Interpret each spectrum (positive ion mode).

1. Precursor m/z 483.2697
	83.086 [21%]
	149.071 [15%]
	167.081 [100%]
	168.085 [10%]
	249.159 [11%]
Low-mass fragments fit 83.086 C6H11+. Formula candidates: C28H39N2O3S+, score 0.10. It comes off at 2.4 min.

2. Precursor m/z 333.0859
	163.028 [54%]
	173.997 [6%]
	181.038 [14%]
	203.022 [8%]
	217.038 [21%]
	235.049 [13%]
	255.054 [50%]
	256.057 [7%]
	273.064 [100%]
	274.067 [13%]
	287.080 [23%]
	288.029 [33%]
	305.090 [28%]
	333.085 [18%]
Losses from the precursor: CO to 305.090, C2H7N to 288.029, CH2O2 to 287.080, C2H4O2 to 273.064. Formula candidates: C12H18N2O7P+, score 0.37; C17H14N2NaO4+, score 0.11. It comes off at 2.6 min.

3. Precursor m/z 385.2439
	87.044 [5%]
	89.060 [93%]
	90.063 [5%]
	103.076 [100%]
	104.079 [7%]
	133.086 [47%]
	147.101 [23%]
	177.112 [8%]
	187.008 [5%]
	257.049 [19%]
Tentatively COCCOCCOCCOCCOCCOCCOCCOCCO (C17H36O9, [M+H]+). Class: Organooxygen compounds. Estimated probability 0.53. It comes off at 2.4 min.
Assigned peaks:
  m/z 87.044 C4H7O2+
  m/z 89.060 C4H9O2+
  m/z 103.076 C5H11O2+
  m/z 133.086 C6H13O3+
  m/z 147.101 C7H15O3+
  m/z 177.112 C8H17O4+
Candidates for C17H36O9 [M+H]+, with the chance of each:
  COCCOCCOCCOCCOCCOCCOCCOCCO: 0.53
  not listed: 0.47

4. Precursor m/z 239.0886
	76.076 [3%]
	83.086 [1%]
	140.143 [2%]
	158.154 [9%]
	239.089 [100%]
Tentative composition C10H16NaO5+. This ion alone may not settle the call. It comes off at 2.6 min.

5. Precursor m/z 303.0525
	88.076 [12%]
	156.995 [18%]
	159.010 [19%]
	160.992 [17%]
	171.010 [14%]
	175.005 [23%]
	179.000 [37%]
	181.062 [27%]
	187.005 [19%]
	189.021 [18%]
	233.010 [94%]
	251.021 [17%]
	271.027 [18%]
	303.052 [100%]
Likely iron adduct ion: FeC11H19O6+. Estimated probability 0.82. It comes off at 2.6 min.

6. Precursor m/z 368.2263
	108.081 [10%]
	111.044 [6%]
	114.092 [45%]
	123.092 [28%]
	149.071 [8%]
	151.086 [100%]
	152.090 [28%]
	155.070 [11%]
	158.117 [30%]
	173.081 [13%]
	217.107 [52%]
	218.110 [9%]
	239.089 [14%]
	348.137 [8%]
Low-mass fragments fit 123.092 C7H11N2+, 108.081 C7H10N+. It comes off at 2.4 min.

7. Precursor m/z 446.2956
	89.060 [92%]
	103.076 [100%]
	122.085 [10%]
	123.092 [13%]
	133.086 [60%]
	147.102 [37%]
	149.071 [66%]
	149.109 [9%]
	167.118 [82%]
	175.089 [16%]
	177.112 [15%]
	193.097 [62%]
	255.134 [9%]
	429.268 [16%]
Tentative composition C19H44NO10+. This ion alone may not settle the call. Estimated probability 0.63. It comes off at 2.6 min.
Assigned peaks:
  m/z 89.060 C4H9O2+
  m/z 103.076 C5H11O2+
  m/z 133.086 C6H13O3+
  m/z 147.102 C7H15O3+
  m/z 177.112 C8H17O4+
  m/z 429.268 C19H41O10+ loss of NH3

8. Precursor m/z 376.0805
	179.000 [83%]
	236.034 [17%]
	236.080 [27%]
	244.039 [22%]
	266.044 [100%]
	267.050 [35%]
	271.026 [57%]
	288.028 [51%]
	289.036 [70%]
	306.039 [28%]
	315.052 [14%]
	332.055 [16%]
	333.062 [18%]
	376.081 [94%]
Losses from the precursor: C5H8O4 to 244.039. It comes off at 2.4 min.

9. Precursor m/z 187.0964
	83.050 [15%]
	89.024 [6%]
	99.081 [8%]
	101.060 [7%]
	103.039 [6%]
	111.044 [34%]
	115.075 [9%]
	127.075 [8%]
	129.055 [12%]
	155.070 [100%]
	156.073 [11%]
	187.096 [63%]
Likely formula C9H14O4 ([M+H]+, ion C9H15O4+). Estimated probability 0.75. It comes off at 2.6 min.
Assigned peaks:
  m/z 83.050 C5H7O+
  m/z 89.024 C3H5O3+ loss of C6H10O
  m/z 99.081 C6H11O+ loss of C3H4O3
  m/z 101.060 C5H9O2+ loss of C4H6O2
  m/z 103.039 C4H7O3+ loss of C5H8O
  m/z 111.044 C6H7O2+ loss of C3H8O2
  m/z 115.075 C6H11O2+ loss of C3H4O2
  m/z 127.075 C7H11O2+ loss of C2H4O2
  m/z 129.055 C6H9O3+ loss of C3H6O
  m/z 187.096 precursor

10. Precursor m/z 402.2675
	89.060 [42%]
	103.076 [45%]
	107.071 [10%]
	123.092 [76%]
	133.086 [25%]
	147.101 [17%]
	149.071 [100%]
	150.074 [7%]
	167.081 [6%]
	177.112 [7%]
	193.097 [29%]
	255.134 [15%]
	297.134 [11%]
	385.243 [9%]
Likely formula C17H36O9 ([M+NH4]+, ion C17H40NO9+). Much of the strong signal is not assigned to this ion. It comes off at 2.5 min.

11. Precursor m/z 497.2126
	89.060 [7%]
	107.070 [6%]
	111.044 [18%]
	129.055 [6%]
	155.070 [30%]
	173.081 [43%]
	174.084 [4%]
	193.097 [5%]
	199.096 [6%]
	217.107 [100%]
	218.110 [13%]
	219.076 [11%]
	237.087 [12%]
Likely magnesium adduct ion: MgC17H37N4O9S+. Estimated probability 0.82. It comes off at 2.4 min.

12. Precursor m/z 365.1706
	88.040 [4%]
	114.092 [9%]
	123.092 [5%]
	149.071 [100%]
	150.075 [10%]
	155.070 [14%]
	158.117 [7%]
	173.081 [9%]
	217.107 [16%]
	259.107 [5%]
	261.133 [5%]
Likely formula C18H24N2O6 ([M+H]+, ion C18H25N2O6+). This scan alone may not settle the call. Estimated probability 0.75. It comes off at 2.6 min.
Assigned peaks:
  m/z 88.040 C3H6NO2+
  m/z 114.092 C6H12NO+
  m/z 123.092 C7H11N2+
  m/z 149.071 C8H9N2O+
  m/z 158.117 C8H16NO2+
  m/z 173.081 C8H13O4+
  m/z 217.107 C10H17O5+
  m/z 259.107 C14H15N2O3+
  m/z 261.133 C12H21O6+

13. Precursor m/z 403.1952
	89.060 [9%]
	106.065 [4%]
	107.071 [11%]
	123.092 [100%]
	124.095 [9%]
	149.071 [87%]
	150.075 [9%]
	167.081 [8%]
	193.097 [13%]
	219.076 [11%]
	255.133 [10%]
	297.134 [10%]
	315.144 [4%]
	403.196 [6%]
Low-mass fragments fit 123.092 C7H11N2+, 107.071 C4H11O3+, 89.060 C4H9O2+. It comes off at 2.3 min.

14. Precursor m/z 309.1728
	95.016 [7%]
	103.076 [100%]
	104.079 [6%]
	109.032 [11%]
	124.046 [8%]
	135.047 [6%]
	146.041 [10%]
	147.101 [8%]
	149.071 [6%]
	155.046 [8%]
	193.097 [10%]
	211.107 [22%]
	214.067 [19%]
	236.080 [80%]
Likely calcium adduct ion: CaC14H27N3O2+. Estimated probability 0.54. It comes off at 2.5 min.

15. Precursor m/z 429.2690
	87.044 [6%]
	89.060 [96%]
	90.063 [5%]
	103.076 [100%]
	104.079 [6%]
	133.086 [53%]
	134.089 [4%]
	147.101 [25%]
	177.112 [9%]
[M+H]+ of C19H40O10, probably nonaethylene glycol monomethyl ether, COCCOCCOCCOCCOCCOCCOCCOCCOCCO. Class: Organooxygen compounds. Estimated probability 0.76. It comes off at 2.5 min.
Assigned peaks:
  m/z 87.044 C4H7O2+
  m/z 89.060 C4H9O2+
  m/z 103.076 C5H11O2+ (piece *CCOCCOC)
  m/z 133.086 C6H13O3+
  m/z 147.101 C7H15O3+ (piece *CCOCCOCCOC)
  m/z 177.112 C8H17O4+
Candidates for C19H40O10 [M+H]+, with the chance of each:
  nonaethylene glycol monomethyl ether, COCCOCCOCCOCCOCCOCCOCCOCCOCCO: 0.76
  not listed: 0.24

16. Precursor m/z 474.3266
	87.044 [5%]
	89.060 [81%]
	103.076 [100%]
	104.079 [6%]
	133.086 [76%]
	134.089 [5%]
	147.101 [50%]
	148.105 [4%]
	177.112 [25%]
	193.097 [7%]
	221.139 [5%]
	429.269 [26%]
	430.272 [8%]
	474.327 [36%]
Likely formula C21H44O10 ([M+NH4]+, ion C21H48NO10+). Class: Organooxygen compounds. This scan alone may not settle the call. Estimated probability 0.89. It comes off at 2.5 min.
Assigned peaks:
  m/z 87.044 C4H7O2+
  m/z 89.060 C4H9O2+
  m/z 103.076 C5H11O2+
  m/z 133.086 C6H13O3+
  m/z 147.101 C7H15O3+
  m/z 177.112 C8H17O4+
  m/z 221.139 C10H21O5+
  m/z 429.269 C19H41O10+ loss of C2H7N
  m/z 474.327 precursor

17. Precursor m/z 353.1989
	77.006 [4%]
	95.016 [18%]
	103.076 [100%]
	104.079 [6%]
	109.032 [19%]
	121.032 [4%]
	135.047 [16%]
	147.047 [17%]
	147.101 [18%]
Tentative composition C20H25N4O2+. This ion alone may not settle the call. Estimated probability 0.64. It comes off at 2.6 min.
Assigned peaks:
  m/z 103.076 C5H11O2+

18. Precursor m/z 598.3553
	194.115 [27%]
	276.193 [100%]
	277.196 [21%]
Formula candidates: C38H48NO5+, score 0.15; C28H57NO8PS+, score 0.09. It comes off at 2.4 min.

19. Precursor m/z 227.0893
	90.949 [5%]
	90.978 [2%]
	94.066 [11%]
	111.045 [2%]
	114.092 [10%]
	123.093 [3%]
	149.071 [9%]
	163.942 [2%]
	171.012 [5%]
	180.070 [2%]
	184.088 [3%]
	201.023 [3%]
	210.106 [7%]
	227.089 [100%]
Ion formula C9H16NaO5+; adduct and structure open. This ion alone may not settle the call. It comes off at 2.3 min.

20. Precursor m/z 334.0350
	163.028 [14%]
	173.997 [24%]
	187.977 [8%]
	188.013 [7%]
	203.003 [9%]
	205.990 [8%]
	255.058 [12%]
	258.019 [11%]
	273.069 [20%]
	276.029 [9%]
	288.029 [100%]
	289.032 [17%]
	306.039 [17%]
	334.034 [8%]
Likely iron adduct ion: FeC11H18O8+. Estimated probability 0.80. It comes off at 2.6 min.

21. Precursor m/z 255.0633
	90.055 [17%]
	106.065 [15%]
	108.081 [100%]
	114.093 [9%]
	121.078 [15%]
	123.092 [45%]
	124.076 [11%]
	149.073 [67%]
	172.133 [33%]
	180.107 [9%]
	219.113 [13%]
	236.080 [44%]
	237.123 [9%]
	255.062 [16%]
Ion formula C10H16KO5+; adduct and structure open. This ion alone may not settle the call. Much of the strong signal is not assigned to this ion. It comes off at 2.5 min.

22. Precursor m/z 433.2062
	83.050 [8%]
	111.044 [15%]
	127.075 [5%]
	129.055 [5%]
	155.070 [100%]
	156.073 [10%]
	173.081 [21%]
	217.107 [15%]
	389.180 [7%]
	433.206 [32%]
Tentatively 1,4,7,14,17,20-hexaoxacyclohexacosane-8,13,21,26-tetrone, O=C1CCCCC(=O)OCCOCCOC(=O)CCCCC(=O)OCCOCCO1 (C20H32O10, [M+H]+). Class: Carboxylic acids and derivatives. Estimated probability 0.67. It comes off at 2.6 min.
Assigned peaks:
  m/z 83.050 C5H7O+
  m/z 111.044 C6H7O2+
  m/z 127.075 C7H11O2+
  m/z 129.055 C6H9O3+
  m/z 173.081 C8H13O4+
  m/z 217.107 C10H17O5+
  m/z 389.180 C18H29O9+ loss of C2H4O
  m/z 433.206 precursor
Candidates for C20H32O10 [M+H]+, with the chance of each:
  1,4,7,14,17,20-hexaoxacyclohexacosane-8,13,21,26-tetrone, O=C1CCCCC(=O)OCCOCCOC(=O)CCCCC(=O)OCCOCCO1: 0.67
  not listed: 0.33

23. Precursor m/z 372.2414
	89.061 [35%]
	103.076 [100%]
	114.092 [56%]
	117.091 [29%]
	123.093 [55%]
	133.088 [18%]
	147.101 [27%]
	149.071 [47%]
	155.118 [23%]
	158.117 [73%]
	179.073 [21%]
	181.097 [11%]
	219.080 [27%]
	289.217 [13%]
Low-mass fragments fit 89.061 C4H9O2+. It comes off at 2.5 min.

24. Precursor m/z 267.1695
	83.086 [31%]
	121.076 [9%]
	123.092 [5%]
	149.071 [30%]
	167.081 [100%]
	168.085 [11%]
Tentative composition C14H23N2O3+. Estimated probability 0.86. It comes off at 2.5 min.
Assigned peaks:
  m/z 83.086 C6H11+
  m/z 121.076 C7H9N2+
  m/z 123.092 C7H11N2+
  m/z 149.071 C8H9N2O+
  m/z 167.081 C8H11N2O2+

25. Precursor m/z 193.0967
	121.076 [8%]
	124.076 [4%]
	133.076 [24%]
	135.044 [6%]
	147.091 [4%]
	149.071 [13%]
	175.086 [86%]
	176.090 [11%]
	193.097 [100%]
Likely formula C10H12N2O2 ([M+H]+, ion C10H13N2O2+). Estimated probability 0.78. It comes off at 2.6 min.
Assigned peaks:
  m/z 121.076 C7H9N2+ loss of C3H4O2
  m/z 124.076 C7H10NO+ loss of C3H3NO
  m/z 133.076 C8H9N2+ loss of C2H4O2
  m/z 135.044 C8H7O2+ loss of C2H6N2
  m/z 147.091 C9H11N2+ loss of CH2O2
  m/z 149.071 C8H9N2O+ loss of C2H4O
  m/z 175.086 C10H11N2O+ loss of H2O
  m/z 193.097 precursor

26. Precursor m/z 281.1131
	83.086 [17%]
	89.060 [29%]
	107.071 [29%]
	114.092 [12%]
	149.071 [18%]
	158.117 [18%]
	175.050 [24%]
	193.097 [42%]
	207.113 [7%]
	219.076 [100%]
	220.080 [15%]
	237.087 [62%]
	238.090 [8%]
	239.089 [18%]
Losses from the precursor: C5H8O4 to 149.071. Low-mass fragments fit 107.071 C4H11O3+, 89.060 C4H9O2+, 83.086 C6H11+. Formula candidates: C13H17N2O5+, score 0.20. It comes off at 2.3 min.

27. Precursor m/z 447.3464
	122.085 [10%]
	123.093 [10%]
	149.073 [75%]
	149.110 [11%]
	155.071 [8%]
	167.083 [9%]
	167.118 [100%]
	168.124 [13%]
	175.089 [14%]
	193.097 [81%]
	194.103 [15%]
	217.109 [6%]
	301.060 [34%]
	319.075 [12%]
No confident match or formula. It comes off at 2.4 min.

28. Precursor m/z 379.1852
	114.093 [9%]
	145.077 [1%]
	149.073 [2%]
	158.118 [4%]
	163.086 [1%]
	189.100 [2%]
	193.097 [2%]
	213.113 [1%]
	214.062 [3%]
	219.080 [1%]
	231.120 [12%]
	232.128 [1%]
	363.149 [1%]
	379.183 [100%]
Tentative composition C17H28N2NaO6+. This ion alone may not settle the call. Estimated probability 0.63. It comes off at 2.5 min.
Assigned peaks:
  m/z 114.093 C6H12NO+
  m/z 145.077 C9H9N2+
  m/z 158.118 C8H16NO2+
  m/z 163.086 C9H11N2O+
  m/z 189.100 C9H14N2NaO+
  m/z 193.097 C10H13N2O2+
  m/z 213.113 C11H17O4+
  m/z 231.120 C9H20NaO5+
  m/z 379.183 precursor

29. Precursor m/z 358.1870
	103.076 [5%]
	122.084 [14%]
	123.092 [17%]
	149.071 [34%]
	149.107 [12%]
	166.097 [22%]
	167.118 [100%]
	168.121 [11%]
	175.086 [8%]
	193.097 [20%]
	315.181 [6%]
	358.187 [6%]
Likely formula C18H23N5O3 ([M+H]+, ion C18H24N5O3+). Estimated probability 0.86. It comes off at 2.5 min.
Assigned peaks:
  m/z 103.076 C5H11O2+
  m/z 122.084 C7H10N2+•
  m/z 123.092 C7H11N2+
  m/z 149.071 C8H9N2O+
  m/z 149.107 C9H13N2+
  m/z 166.097 C8H12N3O+
  m/z 167.118 C9H15N2O+
  m/z 175.086 C10H11N2O+
  m/z 193.097 C10H13N2O2+
  m/z 315.181 C17H23N4O2+ loss of HNCO
  m/z 358.187 precursor

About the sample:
Species: Homo sapiens
Acquired on: Q Exactive
Study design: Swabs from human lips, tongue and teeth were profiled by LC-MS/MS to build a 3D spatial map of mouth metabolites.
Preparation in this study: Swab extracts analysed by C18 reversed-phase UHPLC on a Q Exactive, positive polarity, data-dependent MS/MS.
Material: mouth swab
Method: C18 RP-UHPLC, Q Exactive, positive mode
Dataset: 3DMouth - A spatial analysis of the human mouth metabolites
